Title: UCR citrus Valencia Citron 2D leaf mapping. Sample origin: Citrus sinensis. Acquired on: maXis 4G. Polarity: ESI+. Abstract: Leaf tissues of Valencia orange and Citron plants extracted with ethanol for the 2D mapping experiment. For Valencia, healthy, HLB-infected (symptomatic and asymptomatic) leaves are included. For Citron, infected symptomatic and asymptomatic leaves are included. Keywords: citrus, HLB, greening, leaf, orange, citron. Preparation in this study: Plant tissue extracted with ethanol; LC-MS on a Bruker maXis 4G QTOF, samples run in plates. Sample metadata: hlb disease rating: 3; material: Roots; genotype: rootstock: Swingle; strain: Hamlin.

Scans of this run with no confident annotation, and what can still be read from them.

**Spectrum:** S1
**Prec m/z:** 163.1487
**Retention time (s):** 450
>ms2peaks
m/z 79.0540 intensiteit 40 (C6H7+ (loss of C6H12)) | m/z 81.0709 intensiteit 340 (C6H9+ (loss of C6H10)) | m/z 107.0851 intensiteit 342 (C8H11+ (loss of C4H8)) |
m/z 108.0822 intensiteit 72 | m/z 121.1002 intensiteit 112 | m/z 127.0080 intensiteit 128 |
m/z 134.0726 intensiteit 61 | m/z 135.1156 intensiteit 61 | m/z 143.9608 intensiteit 44 |
m/z 146.0917 intensiteit 51 | m/z 152.0323 intensiteit 61 | m/z 160.0534 intensiteit 70 |
m/z 163.1487 intensiteit 999 (C12H19+ precursor)
Composition C12H19+; not identified further. A better scan would help confirm this. (p = 0.98)

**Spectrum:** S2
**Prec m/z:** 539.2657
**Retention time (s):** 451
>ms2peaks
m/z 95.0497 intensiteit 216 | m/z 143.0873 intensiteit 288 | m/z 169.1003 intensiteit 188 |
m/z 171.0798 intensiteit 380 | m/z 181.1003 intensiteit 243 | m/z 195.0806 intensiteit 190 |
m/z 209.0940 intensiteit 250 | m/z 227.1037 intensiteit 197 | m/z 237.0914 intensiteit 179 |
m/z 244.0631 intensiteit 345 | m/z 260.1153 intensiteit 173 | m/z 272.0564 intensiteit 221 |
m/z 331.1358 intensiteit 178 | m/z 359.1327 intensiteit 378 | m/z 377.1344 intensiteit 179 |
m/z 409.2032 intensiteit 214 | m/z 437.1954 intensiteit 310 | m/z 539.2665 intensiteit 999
Tentative composition C31H39O8+. A better scan would help confirm this.

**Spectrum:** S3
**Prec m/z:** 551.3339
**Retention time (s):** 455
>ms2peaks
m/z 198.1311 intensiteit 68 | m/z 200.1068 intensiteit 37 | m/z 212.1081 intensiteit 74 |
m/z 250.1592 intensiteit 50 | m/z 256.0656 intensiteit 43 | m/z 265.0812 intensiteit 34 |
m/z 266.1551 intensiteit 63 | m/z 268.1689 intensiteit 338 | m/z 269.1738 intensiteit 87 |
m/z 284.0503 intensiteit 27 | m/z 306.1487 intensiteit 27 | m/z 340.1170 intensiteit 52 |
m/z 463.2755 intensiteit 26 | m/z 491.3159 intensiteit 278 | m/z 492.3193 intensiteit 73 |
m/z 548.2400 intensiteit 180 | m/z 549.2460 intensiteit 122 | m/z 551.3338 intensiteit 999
Composition C32H48NaO6+; not identified further. A better scan would help confirm this.

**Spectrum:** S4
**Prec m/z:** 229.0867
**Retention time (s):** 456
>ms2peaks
m/z 129.0716 intensiteit 9 | m/z 131.0503 intensiteit 12 (C9H7O+ (loss of C5H6O2)) | m/z 147.0443 intensiteit 13 (C9H7O2+ (loss of C5H6O)) |
m/z 155.0860 intensiteit 8 (C12H11+ (loss of C2H2O3)) | m/z 159.0440 intensiteit 31 (C10H7O2+ (loss of C4H6O)) | m/z 173.0618 intensiteit 28 |
m/z 175.0397 intensiteit 129 (C10H7O3+ (loss of C4H6)) | m/z 176.0422 intensiteit 14 | m/z 187.0395 intensiteit 54 (C11H7O3+ (loss of C3H6)) |
m/z 187.0785 intensiteit 18 | m/z 188.0408 intensiteit 9 | m/z 189.0527 intensiteit 9 |
m/z 200.0482 intensiteit 8 | m/z 201.0564 intensiteit 21 | m/z 201.0897 intensiteit 9 |
m/z 211.0746 intensiteit 12 | m/z 214.0619 intensiteit 11 | m/z 229.0865 intensiteit 999 (C14H13O3+ precursor)
C14H13O3+; most likely C14H12O3 as [M+H]+. No structure assigned. Class: Coumarins and derivatives. A better scan would help confirm this. (p = 0.80).
Ranked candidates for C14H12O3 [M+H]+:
Seselin, CC1(C)C=Cc2c(ccc3ccc(=O)oc23)O1, p=0.08
angenomalin, C=C(C)C1Cc2c(ccc3ccc(=O)oc23)O1, p=0.07
something else, p=0.85

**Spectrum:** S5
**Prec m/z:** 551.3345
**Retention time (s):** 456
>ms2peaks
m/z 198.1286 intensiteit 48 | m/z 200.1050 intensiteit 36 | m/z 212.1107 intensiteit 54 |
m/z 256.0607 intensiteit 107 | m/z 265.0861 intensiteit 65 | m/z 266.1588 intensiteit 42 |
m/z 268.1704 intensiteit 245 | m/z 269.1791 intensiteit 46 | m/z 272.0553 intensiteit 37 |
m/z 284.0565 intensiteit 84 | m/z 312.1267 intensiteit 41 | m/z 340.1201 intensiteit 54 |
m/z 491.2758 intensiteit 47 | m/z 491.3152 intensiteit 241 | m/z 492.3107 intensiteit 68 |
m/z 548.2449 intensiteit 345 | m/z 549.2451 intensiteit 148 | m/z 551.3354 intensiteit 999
Composition C32H48NaO6+; not identified further. A better scan would help confirm this.

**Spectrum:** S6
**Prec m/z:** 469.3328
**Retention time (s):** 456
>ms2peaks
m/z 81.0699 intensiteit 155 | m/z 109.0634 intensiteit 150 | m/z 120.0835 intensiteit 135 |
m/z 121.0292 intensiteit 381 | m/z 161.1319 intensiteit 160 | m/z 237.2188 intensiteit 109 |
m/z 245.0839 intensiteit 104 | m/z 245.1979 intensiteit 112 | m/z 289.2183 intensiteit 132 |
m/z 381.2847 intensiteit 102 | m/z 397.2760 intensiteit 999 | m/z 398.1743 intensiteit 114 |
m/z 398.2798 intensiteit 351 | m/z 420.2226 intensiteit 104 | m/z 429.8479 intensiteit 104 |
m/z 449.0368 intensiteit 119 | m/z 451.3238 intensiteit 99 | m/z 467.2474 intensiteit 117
Composition C30H45O4+; not identified further.

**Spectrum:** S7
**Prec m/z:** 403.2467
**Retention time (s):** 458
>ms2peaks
m/z 93.0694 intensiteit 25 (C7H9+) | m/z 133.1030 intensiteit 22 | m/z 135.1159 intensiteit 13 |
m/z 145.1053 intensiteit 19 | m/z 161.1310 intensiteit 31 | m/z 179.0347 intensiteit 16 (C9H7O4+) |
m/z 201.1662 intensiteit 23 | m/z 229.0899 intensiteit 23 | m/z 241.1518 intensiteit 15 |
m/z 266.0764 intensiteit 22 | m/z 285.1774 intensiteit 13 | m/z 324.1274 intensiteit 19 |
m/z 343.2263 intensiteit 171 (C22H31O3+ (loss of H5NaO2)) | m/z 344.2272 intensiteit 41 | m/z 351.7298 intensiteit 15 |
m/z 371.0265 intensiteit 13 | m/z 371.1148 intensiteit 22 | m/z 403.2460 intensiteit 999 (C22H36NaO5+ precursor)
C22H36NaO5+; most likely C22H36O5 as [M+Na]+. No structure assigned. (p = 0.73)

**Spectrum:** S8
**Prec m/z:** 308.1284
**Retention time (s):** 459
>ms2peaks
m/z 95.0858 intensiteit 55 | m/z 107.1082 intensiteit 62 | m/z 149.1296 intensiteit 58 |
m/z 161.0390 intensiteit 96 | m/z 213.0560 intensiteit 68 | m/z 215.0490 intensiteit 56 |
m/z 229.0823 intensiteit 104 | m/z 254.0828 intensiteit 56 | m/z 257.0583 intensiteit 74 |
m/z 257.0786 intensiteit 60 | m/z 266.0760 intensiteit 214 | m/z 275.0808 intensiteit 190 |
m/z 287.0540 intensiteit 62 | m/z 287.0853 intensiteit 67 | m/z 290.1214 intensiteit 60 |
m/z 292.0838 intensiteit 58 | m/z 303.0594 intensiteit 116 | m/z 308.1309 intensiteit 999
Small ions: 95.0858 C7H11+.

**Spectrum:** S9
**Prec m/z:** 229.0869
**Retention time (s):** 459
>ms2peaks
m/z 131.0483 intensiteit 22 | m/z 147.0436 intensiteit 14 (C9H7O2+ (loss of C5H6O)) | m/z 155.0893 intensiteit 9 |
m/z 159.0435 intensiteit 60 (C10H7O2+ (loss of C4H6O)) | m/z 163.0358 intensiteit 7 | m/z 173.0938 intensiteit 11 |
m/z 175.0397 intensiteit 183 (C10H7O3+ (loss of C4H6)) | m/z 176.0450 intensiteit 18 | m/z 183.0809 intensiteit 8 (C13H11O+ (loss of CH2O2)) |
m/z 185.0580 intensiteit 12 | m/z 187.0405 intensiteit 59 | m/z 187.0773 intensiteit 19 |
m/z 189.0547 intensiteit 9 (C11H9O3+ (loss of C3H4)) | m/z 201.0619 intensiteit 17 | m/z 211.0786 intensiteit 9 |
m/z 213.0576 intensiteit 11 | m/z 214.0643 intensiteit 15 | m/z 229.0863 intensiteit 999 (C14H13O3+ precursor)
C14H13O3+; most likely C14H12O3 as [M+H]+. No structure assigned. Class: Coumarins and derivatives. A better scan would help confirm this. (p = 0.80).
Ranked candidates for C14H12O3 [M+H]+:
Seselin, CC1(C)C=Cc2c(ccc3ccc(=O)oc23)O1, p=0.08
angenomalin, C=C(C)C1Cc2c(ccc3ccc(=O)oc23)O1, p=0.07
something else, p=0.85

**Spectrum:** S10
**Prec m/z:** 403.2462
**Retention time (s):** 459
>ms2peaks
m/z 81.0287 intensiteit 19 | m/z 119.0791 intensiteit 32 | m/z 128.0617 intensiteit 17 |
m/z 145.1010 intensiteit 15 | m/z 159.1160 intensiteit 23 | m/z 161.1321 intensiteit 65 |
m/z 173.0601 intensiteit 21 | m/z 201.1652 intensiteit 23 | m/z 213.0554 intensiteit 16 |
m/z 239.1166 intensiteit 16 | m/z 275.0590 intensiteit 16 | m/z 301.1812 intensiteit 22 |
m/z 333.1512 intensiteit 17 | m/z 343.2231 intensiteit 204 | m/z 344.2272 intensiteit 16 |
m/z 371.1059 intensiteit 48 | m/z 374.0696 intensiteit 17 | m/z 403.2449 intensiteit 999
Tentative composition C22H36NaO5+.

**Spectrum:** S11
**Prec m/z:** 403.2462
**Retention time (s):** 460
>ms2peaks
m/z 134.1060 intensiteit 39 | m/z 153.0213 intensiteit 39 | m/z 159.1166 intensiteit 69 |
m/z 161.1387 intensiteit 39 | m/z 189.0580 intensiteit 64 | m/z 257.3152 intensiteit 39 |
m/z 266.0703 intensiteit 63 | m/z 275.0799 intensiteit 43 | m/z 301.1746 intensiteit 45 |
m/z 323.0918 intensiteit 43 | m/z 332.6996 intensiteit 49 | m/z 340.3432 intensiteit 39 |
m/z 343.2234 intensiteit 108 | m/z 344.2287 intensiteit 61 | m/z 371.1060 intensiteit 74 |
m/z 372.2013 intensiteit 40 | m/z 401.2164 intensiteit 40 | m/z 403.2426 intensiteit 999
Mass differences fit C2H4O2 to 343.2234. Small ions: 159.1166 C12H15+.

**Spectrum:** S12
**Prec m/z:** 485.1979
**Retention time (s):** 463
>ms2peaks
m/z 109.0992 intensiteit 48 | m/z 131.0495 intensiteit 186 (C9H7O+) | m/z 189.0542 intensiteit 929 (C11H9O3+) |
m/z 190.0591 intensiteit 74 | m/z 200.1059 intensiteit 177 | m/z 201.0569 intensiteit 57 |
m/z 203.0690 intensiteit 138 | m/z 229.0862 intensiteit 91 (C14H13O3+) | m/z 242.1183 intensiteit 580 |
m/z 243.1205 intensiteit 84 | m/z 283.1349 intensiteit 138 | m/z 309.1486 intensiteit 72 (C20H21O3+ (loss of C10H8O3)) |
m/z 362.0762 intensiteit 66 | m/z 377.1019 intensiteit 999 (C22H17O6+ (loss of C8H12)) | m/z 378.1028 intensiteit 174 |
m/z 391.1225 intensiteit 48 | m/z 428.1489 intensiteit 66 | m/z 485.1960 intensiteit 907 (C30H29O6+ precursor)
C30H29O6+; most likely C30H28O6 as [M+H]+. No structure assigned. Class: Coumarins and derivatives. A better scan would help confirm this. (p = 0.83)

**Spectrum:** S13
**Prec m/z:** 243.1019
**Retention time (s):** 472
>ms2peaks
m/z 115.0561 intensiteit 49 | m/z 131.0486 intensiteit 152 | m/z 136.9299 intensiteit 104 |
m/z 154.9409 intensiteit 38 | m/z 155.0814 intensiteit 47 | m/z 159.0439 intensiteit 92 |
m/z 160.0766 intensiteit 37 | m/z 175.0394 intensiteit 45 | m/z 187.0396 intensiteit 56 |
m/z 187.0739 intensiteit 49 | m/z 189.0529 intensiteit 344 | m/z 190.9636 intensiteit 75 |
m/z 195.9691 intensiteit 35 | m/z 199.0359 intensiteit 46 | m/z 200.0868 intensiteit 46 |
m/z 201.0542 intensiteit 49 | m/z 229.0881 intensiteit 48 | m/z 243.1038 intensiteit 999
Mass differences fit C3H6 to 201.0542, C4H8 to 187.0396, C5H8 to 175.0394.

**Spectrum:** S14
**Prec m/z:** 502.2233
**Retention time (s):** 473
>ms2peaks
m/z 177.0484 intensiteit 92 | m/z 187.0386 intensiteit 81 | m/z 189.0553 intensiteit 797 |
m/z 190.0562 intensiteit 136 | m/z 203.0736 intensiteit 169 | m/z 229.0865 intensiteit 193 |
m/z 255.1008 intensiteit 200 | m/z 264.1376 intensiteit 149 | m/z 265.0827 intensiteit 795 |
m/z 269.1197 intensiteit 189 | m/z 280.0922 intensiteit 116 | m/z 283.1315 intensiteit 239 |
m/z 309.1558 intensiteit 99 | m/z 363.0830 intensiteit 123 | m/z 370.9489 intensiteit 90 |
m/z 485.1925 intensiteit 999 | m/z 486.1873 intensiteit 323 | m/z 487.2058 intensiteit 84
Composition C30H32NO6+; not identified further. A better scan would help confirm this.

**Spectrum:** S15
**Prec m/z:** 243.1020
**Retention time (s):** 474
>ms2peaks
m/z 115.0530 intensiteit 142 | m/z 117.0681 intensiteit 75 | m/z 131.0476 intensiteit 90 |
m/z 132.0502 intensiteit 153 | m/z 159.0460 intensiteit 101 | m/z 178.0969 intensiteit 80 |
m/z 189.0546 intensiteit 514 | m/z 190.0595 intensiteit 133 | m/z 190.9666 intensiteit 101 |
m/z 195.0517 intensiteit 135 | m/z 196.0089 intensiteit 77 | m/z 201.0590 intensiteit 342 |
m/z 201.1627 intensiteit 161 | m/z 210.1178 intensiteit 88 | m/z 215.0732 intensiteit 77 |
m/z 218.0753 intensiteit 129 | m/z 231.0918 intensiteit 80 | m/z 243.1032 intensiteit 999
Tentative composition C15H15O3+.

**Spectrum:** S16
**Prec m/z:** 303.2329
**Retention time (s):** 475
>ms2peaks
m/z 81.0696 intensiteit 55 (C6H9+) | m/z 85.0669 intensiteit 128 | m/z 95.0848 intensiteit 87 (C7H11+) |
m/z 105.0693 intensiteit 81 (C8H9+ (loss of C12H22O2)) | m/z 107.0830 intensiteit 58 | m/z 109.1028 intensiteit 60 |
m/z 117.0686 intensiteit 70 | m/z 119.0842 intensiteit 110 | m/z 131.0858 intensiteit 91 (C10H11+ (loss of C10H20O2)) |
m/z 145.1015 intensiteit 346 (C11H13+ (loss of C9H18O2)) | m/z 159.1178 intensiteit 153 (C12H15+ (loss of C8H16O2)) | m/z 173.1270 intensiteit 69 |
m/z 201.1642 intensiteit 999 (C15H21+ (loss of C5H10O2)) | m/z 202.1682 intensiteit 142 | m/z 203.1772 intensiteit 63 |
m/z 219.1786 intensiteit 62 | m/z 280.0872 intensiteit 56 | m/z 303.2326 intensiteit 78 (C20H31O2+ precursor)
Composition C20H31O2+; not identified further. A better scan would help confirm this. (p = 0.94)

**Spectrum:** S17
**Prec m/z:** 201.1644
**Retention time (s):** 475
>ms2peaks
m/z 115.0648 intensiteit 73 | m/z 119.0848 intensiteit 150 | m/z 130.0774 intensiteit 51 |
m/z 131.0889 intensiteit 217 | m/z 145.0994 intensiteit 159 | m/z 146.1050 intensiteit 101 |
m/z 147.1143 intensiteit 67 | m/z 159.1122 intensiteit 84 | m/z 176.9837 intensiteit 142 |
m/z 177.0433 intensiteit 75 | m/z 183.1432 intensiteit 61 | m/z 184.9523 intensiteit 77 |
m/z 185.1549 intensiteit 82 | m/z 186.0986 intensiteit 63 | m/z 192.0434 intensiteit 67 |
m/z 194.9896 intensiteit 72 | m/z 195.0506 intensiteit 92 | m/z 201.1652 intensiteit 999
Tentative composition C15H21+.

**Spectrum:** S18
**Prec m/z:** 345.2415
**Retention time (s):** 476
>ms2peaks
m/z 81.0306 intensiteit 881 (C3H6NaO+) | m/z 107.0862 intensiteit 144 (C8H11+) | m/z 125.0582 intensiteit 505 (C5H10NaO2+) |
m/z 126.0599 intensiteit 72 | m/z 133.1005 intensiteit 72 (C10H13+) | m/z 143.0685 intensiteit 210 (C5H12NaO3+) |
m/z 147.1168 intensiteit 120 (C11H15+ (loss of C9H19NaO3)) | m/z 163.1444 intensiteit 115 | m/z 164.1510 intensiteit 65 |
m/z 183.1043 intensiteit 82 | m/z 203.1758 intensiteit 63 | m/z 233.0925 intensiteit 109 |
m/z 243.1741 intensiteit 835 (C17H23O+ (loss of C3H11NaO2)) | m/z 244.1798 intensiteit 104 | m/z 261.1885 intensiteit 89 |
m/z 343.1945 intensiteit 118 | m/z 343.2268 intensiteit 805 | m/z 345.2399 intensiteit 999 (C20H34NaO3+ precursor)
C20H34NaO3+; most likely C20H34O3 as [M+Na]+. No structure assigned. A better scan would help confirm this. (p = 0.79).
Ranked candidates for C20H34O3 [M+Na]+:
CC(C)CC(=O)OC1CC2(C)OC(C)(C)C1CC1C(C)CCC12, p=0.09
CC1=CCC2(C)CCC(O)(C(C)C)C2C(OC(=O)CC(C)C)C1, p=0.04
CCC(C)C(=O)OC(C)(C)C12CC3CC(C1)C(C(C)(C)O)(C3)C2, p=0.03
something else, p=0.84

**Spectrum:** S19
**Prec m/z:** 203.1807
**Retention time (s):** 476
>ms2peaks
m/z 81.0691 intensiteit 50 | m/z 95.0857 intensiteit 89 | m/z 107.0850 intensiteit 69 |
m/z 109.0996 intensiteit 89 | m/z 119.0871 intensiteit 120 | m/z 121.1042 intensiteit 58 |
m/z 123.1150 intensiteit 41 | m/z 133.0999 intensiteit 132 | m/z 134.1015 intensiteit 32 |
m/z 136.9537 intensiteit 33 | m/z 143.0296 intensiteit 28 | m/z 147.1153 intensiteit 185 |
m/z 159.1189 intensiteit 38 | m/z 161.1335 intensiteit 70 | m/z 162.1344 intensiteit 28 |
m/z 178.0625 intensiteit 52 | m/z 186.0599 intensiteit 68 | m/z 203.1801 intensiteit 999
Composition C15H23+; not identified further. A better scan would help confirm this.

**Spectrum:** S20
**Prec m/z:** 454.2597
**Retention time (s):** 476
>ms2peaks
m/z 113.0597 intensiteit 60 (C6H9O2+) | m/z 121.0284 intensiteit 644 (C7H5O2+) | m/z 122.0332 intensiteit 62 |
m/z 164.0687 intensiteit 43 | m/z 180.0658 intensiteit 111 (C9H10NO3+) | m/z 181.0727 intensiteit 37 |
m/z 189.0549 intensiteit 92 (C11H9O3+) | m/z 203.1812 intensiteit 34 | m/z 229.0870 intensiteit 27 (C14H13O3+) |
m/z 233.0815 intensiteit 81 (C13H13O4+) | m/z 234.0837 intensiteit 27 | m/z 276.1212 intensiteit 28 |
m/z 292.1206 intensiteit 217 | m/z 293.1258 intensiteit 45 | m/z 379.2185 intensiteit 55 |
m/z 452.1916 intensiteit 62 | m/z 454.2589 intensiteit 999 (C27H36NO5+ precursor)
Tentative composition C27H36NO5+. (p = 0.53)

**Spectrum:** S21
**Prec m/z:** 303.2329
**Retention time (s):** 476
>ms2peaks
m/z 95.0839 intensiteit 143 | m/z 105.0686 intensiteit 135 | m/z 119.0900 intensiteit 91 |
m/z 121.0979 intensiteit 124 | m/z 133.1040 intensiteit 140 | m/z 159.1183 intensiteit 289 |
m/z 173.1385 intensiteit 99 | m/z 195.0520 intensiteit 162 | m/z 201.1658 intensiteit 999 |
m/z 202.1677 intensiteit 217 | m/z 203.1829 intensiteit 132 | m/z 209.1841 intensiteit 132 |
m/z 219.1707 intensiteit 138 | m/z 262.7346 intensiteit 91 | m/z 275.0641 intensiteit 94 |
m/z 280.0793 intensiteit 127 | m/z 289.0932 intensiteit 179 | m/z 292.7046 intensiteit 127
Tentative composition C20H31O2+. Some main peaks are unassigned, so the spectrum may be mixed.

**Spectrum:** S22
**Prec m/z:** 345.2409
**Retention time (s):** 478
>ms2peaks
m/z 81.0307 intensiteit 494 (C3H6NaO+) | m/z 82.0318 intensiteit 33 | m/z 99.0406 intensiteit 33 |
m/z 107.0847 intensiteit 56 | m/z 125.0581 intensiteit 688 (C5H10NaO2+) | m/z 135.1192 intensiteit 32 |
m/z 143.0674 intensiteit 83 (C5H12NaO3+) | m/z 163.1494 intensiteit 75 (C12H19+ (loss of C8H15NaO3)) | m/z 183.1009 intensiteit 69 (C10H15O3+ (loss of C10H19Na)) |
m/z 203.1808 intensiteit 98 | m/z 243.1731 intensiteit 781 (C15H24NaO+ (loss of C5H10O2)) | m/z 244.1775 intensiteit 110 |
m/z 261.1833 intensiteit 97 (C15H26NaO2+ (loss of C5H8O)) | m/z 327.1607 intensiteit 70 | m/z 328.1591 intensiteit 35 |
m/z 345.2408 intensiteit 999 (C20H34NaO3+ precursor)
C20H34NaO3+; most likely C20H34O3 as [M+Na]+. No structure assigned. (p = 0.84).
Ranked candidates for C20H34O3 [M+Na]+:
CC(C)CC(=O)OC1CC2(C)OC(C)(C)C1CC1C(C)CCC12, p=0.11
CC1=CCC2(C)CCC(O)(C(C)C)C2C(OC(=O)CC(C)C)C1, p=0.05
CCC(C)C(=O)OC(C)(C)C12CC3CC(C1)C(C(C)(C)O)(C3)C2, p=0.04
something else, p=0.80

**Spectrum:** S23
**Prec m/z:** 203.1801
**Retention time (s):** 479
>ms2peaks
m/z 81.0700 intensiteit 61 (C6H9+ (loss of C9H14)) | m/z 93.0701 intensiteit 25 (C7H9+ (loss of C8H14)) | m/z 95.0853 intensiteit 102 (C7H11+ (loss of C8H12)) |
m/z 105.0694 intensiteit 61 (C8H9+ (loss of C7H14)) | m/z 107.0856 intensiteit 42 (C8H11+ (loss of C7H12)) | m/z 109.1010 intensiteit 83 (C8H13+ (loss of C7H10)) |
m/z 119.0857 intensiteit 179 (C9H11+ (loss of C6H12)) | m/z 121.1004 intensiteit 60 (C9H13+ (loss of C6H10)) | m/z 123.1160 intensiteit 38 |
m/z 133.1012 intensiteit 128 (C10H13+ (loss of C5H10)) | m/z 135.1180 intensiteit 29 (C10H15+ (loss of C5H8)) | m/z 145.1027 intensiteit 22 |
m/z 147.1181 intensiteit 262 | m/z 148.1196 intensiteit 33 | m/z 160.1266 intensiteit 21 |
m/z 161.1328 intensiteit 157 (C12H17+ (loss of C3H6)) | m/z 175.1488 intensiteit 35 (C13H19+ (loss of C2H4)) | m/z 203.1800 intensiteit 999 (C15H23+ precursor)
Composition C15H23+; not identified further. (p = 1.00)

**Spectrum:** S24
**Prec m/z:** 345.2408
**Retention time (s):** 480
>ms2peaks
m/z 81.0309 intensiteit 481 (C3H6NaO+) | m/z 81.0709 intensiteit 84 (C6H9+) | m/z 107.0868 intensiteit 59 |
m/z 121.1012 intensiteit 48 (C9H13+) | m/z 125.0584 intensiteit 644 (C5H10NaO2+) | m/z 126.0615 intensiteit 46 |
m/z 143.0661 intensiteit 105 | m/z 147.1145 intensiteit 43 | m/z 163.1473 intensiteit 46 |
m/z 183.0972 intensiteit 51 | m/z 203.1823 intensiteit 57 | m/z 243.1729 intensiteit 951 (C15H24NaO+ (loss of C5H10O2)) |
m/z 244.1786 intensiteit 169 | m/z 261.1830 intensiteit 133 (C15H26NaO2+ (loss of C5H8O)) | m/z 285.1160 intensiteit 46 |
m/z 297.1135 intensiteit 68 | m/z 327.1587 intensiteit 207 | m/z 345.2407 intensiteit 999 (C20H34NaO3+ precursor)
C20H34NaO3+; most likely C20H34O3 as [M+Na]+. No structure assigned. A better scan would help confirm this. (p = 0.79).
Ranked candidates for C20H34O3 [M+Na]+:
CC(C)CC(=O)OC1CC2(C)OC(C)(C)C1CC1C(C)CCC12, p=0.09
CC1=CCC2(C)CCC(O)(C(C)C)C2C(OC(=O)CC(C)C)C1, p=0.04
CCC(C)C(=O)OC(C)(C)C12CC3CC(C1)C(C(C)(C)O)(C3)C2, p=0.03
something else, p=0.84

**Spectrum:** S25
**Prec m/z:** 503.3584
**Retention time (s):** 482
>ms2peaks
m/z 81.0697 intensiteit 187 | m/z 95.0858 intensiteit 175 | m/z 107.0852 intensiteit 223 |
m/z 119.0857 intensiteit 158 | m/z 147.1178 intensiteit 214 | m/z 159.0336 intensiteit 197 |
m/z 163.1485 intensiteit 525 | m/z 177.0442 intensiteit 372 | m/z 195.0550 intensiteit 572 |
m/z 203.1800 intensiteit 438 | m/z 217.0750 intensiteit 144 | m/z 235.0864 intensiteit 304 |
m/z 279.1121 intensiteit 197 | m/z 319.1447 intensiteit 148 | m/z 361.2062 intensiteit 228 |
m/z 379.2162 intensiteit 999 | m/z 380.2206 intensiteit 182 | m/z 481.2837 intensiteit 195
Small ions: 163.1485 C12H19+, 119.0857 C9H11+, 107.0852 C8H11+, 95.0858 C7H11+, 81.0697 C6H9+.
